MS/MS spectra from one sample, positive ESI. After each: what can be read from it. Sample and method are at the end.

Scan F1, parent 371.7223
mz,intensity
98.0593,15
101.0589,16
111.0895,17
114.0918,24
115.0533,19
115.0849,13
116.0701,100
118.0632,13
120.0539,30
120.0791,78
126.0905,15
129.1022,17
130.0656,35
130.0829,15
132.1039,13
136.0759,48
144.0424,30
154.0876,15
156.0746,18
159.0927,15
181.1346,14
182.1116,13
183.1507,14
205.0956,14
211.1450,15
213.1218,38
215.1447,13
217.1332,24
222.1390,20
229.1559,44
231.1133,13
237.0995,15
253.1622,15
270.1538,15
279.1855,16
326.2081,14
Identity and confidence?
Low-mass fragments fit 116.0701 C5H10NO2+, 115.0849 C5H11N2O+. Formula: undetermined. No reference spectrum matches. RT 336 s.

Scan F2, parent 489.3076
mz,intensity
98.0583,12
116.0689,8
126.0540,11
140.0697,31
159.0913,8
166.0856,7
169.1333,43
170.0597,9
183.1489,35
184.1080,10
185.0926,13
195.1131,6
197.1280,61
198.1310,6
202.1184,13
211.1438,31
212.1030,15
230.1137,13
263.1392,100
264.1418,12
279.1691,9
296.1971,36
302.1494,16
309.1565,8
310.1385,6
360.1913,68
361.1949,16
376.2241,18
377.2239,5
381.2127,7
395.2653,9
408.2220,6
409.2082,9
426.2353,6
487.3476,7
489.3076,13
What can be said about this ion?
Low-mass fragments fit 116.0689 C5H10NO2+. Tentative formulas, best first: C31H41N2O3+ (96% of fragment height). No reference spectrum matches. RT 357 s.

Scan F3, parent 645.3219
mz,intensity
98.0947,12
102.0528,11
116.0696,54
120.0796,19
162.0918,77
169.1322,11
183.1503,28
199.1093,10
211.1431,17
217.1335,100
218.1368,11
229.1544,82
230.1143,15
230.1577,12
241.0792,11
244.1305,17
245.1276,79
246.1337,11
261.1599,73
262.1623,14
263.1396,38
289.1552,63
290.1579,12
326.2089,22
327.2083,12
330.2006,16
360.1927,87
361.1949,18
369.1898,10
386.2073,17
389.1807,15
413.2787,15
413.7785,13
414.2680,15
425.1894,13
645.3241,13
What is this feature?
Low-mass fragments fit 116.0696 C5H10NO2+, 102.0528 C4H8NO2+, 98.0947 C6H12N+. Formula: undetermined. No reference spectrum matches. RT 353 s.

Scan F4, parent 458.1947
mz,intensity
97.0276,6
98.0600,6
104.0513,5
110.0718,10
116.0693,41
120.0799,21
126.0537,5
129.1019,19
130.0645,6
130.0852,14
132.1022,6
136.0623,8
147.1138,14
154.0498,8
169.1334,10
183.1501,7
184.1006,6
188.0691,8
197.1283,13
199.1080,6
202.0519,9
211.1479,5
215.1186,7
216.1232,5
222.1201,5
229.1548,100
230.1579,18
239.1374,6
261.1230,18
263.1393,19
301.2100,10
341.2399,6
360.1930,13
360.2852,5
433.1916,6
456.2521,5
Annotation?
Low-mass fragments fit 116.0693 C5H10NO2+. Formula: undetermined. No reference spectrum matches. RT 356 s.

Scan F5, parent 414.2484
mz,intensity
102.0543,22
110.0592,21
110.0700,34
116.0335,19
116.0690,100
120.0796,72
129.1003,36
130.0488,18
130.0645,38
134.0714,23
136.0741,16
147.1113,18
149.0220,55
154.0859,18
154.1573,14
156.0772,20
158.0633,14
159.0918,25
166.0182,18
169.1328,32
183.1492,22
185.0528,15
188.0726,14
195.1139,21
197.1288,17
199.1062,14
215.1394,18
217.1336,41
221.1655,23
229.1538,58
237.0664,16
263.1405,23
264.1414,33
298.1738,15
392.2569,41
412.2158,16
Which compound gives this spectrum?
Low-mass fragments fit 154.1573 C10H20N+, 116.0690 C5H10NO2+, 102.0543 C4H8NO2+. Formula: undetermined. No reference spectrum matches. RT 342 s.

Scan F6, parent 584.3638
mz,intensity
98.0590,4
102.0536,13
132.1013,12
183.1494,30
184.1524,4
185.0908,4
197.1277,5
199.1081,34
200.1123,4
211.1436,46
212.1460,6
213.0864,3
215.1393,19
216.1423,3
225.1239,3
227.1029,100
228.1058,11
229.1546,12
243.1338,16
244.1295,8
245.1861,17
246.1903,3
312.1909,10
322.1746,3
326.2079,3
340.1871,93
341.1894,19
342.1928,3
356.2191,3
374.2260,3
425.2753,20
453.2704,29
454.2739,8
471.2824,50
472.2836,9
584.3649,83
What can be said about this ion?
Ion formula probably C28H50N5O8+. RT 345 s.
Possible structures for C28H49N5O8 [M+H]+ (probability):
  CCC(C)C(NC(=O)C(CCC(=O)O)NC(=O)C1CCCN1C(=O)C(N)CC(C)C)C(=O)NC(CC(C)C)C(=O)O (in silico): 0.10
  none of these: 0.90
Fragment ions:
  102.0536: C4H8NO2+
  132.1013: C6H14NO2+
  183.1494: C10H19N2O+
  197.1277: C10H17N2O2+
  211.1436: C11H19N2O2+
  340.1871: C16H26N3O5+
  584.3649: C28H50N5O8+ (precursor)

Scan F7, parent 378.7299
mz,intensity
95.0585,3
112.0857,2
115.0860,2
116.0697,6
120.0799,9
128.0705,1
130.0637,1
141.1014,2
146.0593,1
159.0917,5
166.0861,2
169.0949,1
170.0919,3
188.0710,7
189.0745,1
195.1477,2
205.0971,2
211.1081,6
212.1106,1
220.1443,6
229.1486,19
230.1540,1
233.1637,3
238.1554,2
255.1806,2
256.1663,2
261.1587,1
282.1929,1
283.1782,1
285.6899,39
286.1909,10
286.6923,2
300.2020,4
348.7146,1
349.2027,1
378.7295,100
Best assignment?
Low-mass fragments fit 116.0697 C5H10NO2+, 115.0860 C5H11N2O+. Formula: undetermined. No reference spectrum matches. RT 349 s.

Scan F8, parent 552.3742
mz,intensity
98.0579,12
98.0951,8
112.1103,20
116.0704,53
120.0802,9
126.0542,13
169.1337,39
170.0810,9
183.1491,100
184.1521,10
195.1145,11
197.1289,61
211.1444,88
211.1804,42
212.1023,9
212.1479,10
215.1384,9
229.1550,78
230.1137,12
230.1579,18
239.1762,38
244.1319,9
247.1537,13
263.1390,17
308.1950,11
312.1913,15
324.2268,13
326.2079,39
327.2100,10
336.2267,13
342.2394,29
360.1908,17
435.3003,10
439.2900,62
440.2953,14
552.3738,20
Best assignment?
Ion C28H50N5O6+, likely [M+H]+ of C28H49N5O6; structure open. RT 357 s.
Possible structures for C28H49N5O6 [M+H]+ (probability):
  CCC(C)C(N)C(=O)N1CCCC1C(=O)NC(C(=O)N1CCCC1C(=O)NC(C(=O)O)C(C)CC)C(C)CC (in silico): 0.09
  CC(C)CC(N)C(=O)N1CCCC1C(=O)N1CCCC1C(=O)NC(CC(C)C)C(=O)NC(CC(C)C)C(=O)O: 0.04
  none of these: 0.87
Fragment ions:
  98.0951: C6H12N+
  112.1103: C7H14N+
  116.0704: C5H10NO2+
  126.0542: C6H8NO2+
  169.1337: C9H17N2O+
  170.0810: C8H12NO3+
  183.1491: C10H19N2O+
  195.1145: C15H15+
  211.1804: C12H23N2O+
  212.1023: C9H14N3O3+
  215.1384: C10H19N2O3+
  244.1319: C15H18NO2+
  308.1950: C16H26N3O3+
  312.1913: C15H26N3O4+
  324.2268: C17H30N3O3+
  326.2079: C16H28N3O4+
  336.2267: C18H30N3O3+
  552.3738: C28H50N5O6+ (precursor)

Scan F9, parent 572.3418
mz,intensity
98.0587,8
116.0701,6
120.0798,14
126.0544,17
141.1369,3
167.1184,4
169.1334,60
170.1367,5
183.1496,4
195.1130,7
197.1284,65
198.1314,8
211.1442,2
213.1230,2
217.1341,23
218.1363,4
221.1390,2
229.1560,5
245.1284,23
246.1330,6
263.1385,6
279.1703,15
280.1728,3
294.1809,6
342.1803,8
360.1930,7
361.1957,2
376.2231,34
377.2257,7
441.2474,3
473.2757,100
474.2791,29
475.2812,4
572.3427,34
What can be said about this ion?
[M+H]+ of C30H45N5O6; a weak lead is CC(C)CC(NC(=O)C(Cc1ccccc1)NC(=O)C1CCCN1C(=O)C1CCCN1C(=O)C(N)C(C)C)C(=O)O or something close to it. Likely class: Polypeptides. RT 353 s.
Possible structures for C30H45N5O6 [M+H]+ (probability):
  CC(C)CC(NC(=O)C(Cc1ccccc1)NC(=O)C1CCCN1C(=O)C1CCCN1C(=O)C(N)C(C)C)C(=O)O: 0.59
  none of these: 0.41
Fragment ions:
  98.0587: C5H8NO+
  116.0701: C5H10NO2+
  126.0544: C6H8NO2+
  169.1334: C9H17N2O+
  195.1130: C10H15N2O2+
  197.1284: C10H17N2O2+
  217.1341: C13H17N2O+
  229.1560: C16H21O+
  342.1803: C19H24N3O3+
  360.1930: C19H26N3O4+
  473.2757: C25H37N4O5+ (C5H9NO lost)
  572.3427: C30H46N5O6+ (precursor)

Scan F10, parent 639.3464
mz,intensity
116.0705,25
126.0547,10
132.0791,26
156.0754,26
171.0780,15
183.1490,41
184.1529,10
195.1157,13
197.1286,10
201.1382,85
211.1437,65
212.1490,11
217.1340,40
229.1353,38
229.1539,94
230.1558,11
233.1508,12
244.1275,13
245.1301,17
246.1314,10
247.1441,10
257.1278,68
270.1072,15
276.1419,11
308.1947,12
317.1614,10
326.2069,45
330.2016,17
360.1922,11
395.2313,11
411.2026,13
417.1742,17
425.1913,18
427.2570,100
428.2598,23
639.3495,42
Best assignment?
Ion C33H47N6O7+, likely [M+H]+ of C33H46N6O7; structure open. A better scan would help confirm this. RT 347 s.
Fragment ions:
  116.0705: C5H10NO2+
  126.0547: C6H8NO2+
  132.0791: C9H10N+
  156.0754: C6H10N3O2+
  183.1490: C10H19N2O+
  195.1157: C15H15+
  197.1286: C10H17N2O2+
  201.1382: C13H17N2+
  211.1437: C11H19N2O2+
  217.1340: C13H17N2O+
  229.1539: C11H21N2O3+
  244.1275: C10H18N3O4+
  245.1301: C19H17+
  308.1947: C16H26N3O3+
  411.2026: C22H27N4O4+
  639.3495: C33H47N6O7+ (precursor)

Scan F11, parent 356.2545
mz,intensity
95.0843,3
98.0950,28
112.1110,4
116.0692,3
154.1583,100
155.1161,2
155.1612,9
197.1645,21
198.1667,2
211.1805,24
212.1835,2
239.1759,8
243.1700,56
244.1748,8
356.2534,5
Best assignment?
Ion C18H34N3O4+, likely [M+H]+ of C18H33N3O4; structure open. Likely class: Carboxylic acids and derivatives. RT 339 s.
Fragment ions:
  98.0950: C6H12N+
  112.1110: C7H14N+
  154.1583: C10H20N+
  197.1645: C11H21N2O+ (C7H13NO3 lost)
  211.1805: C12H23N2O+ (C6H11NO3 lost)
  239.1759: C13H23N2O2+ (C5H11NO2 lost)
  356.2534: C18H34N3O4+ (precursor)

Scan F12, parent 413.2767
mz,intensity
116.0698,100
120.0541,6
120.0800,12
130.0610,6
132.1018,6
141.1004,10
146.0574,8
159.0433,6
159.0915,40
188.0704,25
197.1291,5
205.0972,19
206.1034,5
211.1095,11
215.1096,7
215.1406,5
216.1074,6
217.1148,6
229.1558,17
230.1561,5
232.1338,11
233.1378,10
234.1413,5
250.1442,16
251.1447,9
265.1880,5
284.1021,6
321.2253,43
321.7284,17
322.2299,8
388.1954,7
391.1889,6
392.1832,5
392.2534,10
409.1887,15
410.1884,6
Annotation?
Low-mass fragments fit 116.0698 C5H10NO2+. Tentative formulas, best first: C25H37N2O3+ (76% of fragment height). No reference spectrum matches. RT 355 s.

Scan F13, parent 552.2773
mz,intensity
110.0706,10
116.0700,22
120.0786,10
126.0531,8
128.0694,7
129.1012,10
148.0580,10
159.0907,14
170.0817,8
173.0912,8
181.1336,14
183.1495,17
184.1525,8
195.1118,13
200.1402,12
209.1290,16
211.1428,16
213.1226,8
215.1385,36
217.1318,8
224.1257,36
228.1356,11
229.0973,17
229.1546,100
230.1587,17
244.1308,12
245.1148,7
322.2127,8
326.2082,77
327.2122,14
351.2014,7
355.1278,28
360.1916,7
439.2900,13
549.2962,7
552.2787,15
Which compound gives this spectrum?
Ion C27H39N5NaO6+, likely [M+Na]+ of C27H39N5O6; structure open. Another ion of the same compound would help confirm this. RT 342 s.
Fragment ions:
  110.0706: C5H8N3+
  116.0700: C5H10NO2+
  128.0694: C6H10NO2+
  129.1012: C6H13N2O+
  159.0907: C10H11N2+
  170.0817: C8H12NO3+
  181.1336: C10H17N2O+
  183.1495: C10H19N2O+
  552.2787: C27H39N5NaO6+ (precursor)

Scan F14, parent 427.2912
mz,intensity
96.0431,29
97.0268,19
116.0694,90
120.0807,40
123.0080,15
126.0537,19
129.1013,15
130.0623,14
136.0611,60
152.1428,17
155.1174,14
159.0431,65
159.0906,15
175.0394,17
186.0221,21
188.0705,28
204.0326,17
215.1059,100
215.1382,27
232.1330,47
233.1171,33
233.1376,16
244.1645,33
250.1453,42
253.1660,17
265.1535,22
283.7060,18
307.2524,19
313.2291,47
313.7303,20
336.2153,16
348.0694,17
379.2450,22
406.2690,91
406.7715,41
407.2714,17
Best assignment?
Low-mass fragments fit 152.1428 C10H18N+, 116.0694 C5H10NO2+. Formula: undetermined. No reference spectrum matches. RT 337 s.

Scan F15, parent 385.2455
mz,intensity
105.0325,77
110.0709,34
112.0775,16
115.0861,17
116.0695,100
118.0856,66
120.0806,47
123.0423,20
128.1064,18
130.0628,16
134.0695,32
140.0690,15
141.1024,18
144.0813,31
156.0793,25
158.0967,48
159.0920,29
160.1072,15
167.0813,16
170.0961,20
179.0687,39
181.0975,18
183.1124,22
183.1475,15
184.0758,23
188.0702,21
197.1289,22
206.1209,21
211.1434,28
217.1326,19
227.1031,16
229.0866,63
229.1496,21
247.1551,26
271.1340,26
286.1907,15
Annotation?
Low-mass fragments fit 118.0856 C5H12NO2+, 116.0695 C5H10NO2+, 115.0861 C5H11N2O+. Tentative formulas, best first: C23H33N2O3+ (96% of fragment height). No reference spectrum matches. RT 352 s.

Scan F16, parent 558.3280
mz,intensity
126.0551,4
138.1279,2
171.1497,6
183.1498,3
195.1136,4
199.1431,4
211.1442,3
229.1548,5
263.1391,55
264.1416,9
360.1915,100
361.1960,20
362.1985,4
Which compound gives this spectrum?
[M+H]+ of C29H43N5O6; a weak lead is CC(C)C(N)C(=O)NC(C(=O)N1CCCC1C(=O)N1CCCC1C(=O)NC(Cc1ccccc1)C(=O)O)C(C)C or something close to it. Likely class: Polypeptides. RT 351 s.
Possible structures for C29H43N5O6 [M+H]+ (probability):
  CC(C)C(N)C(=O)NC(C(=O)N1CCCC1C(=O)N1CCCC1C(=O)NC(Cc1ccccc1)C(=O)O)C(C)C: 0.46
  none of these: 0.54
Fragment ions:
  126.0551: C6H8NO2+
  171.1497: C9H19N2O+
  360.1915: C19H26N3O4+ (C10H18N2O2 lost)

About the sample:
Species: Photorhabdus or Xenorhabdus
Mass spectrometer: impact
Preparation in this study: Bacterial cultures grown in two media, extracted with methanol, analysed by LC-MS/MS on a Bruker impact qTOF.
Method: Bruker impact qTOF LC-MS/MS
Extract: methanol
Material: bacterial culture extract
Project: PhotoXeno Thai screen
